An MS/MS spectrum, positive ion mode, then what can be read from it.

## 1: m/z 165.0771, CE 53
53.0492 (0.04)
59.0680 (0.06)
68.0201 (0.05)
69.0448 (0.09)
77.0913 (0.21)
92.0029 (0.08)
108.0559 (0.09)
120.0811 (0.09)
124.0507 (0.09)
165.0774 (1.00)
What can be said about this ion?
Composition C7H9N4O+; not identified further. A better scan would help confirm this. Observed at 21.9 min.

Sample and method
Organism or sample type: Mus musculus
Instrument: Thermo Q Exactive Orbitrap
Study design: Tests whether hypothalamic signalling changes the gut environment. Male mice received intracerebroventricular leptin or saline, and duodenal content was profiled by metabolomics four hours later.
Treatment: intracerebroventricular leptin
Material: duodenum intestinal content
Time: 4 h after injection
Dose: 3 µg per mouse
Sample: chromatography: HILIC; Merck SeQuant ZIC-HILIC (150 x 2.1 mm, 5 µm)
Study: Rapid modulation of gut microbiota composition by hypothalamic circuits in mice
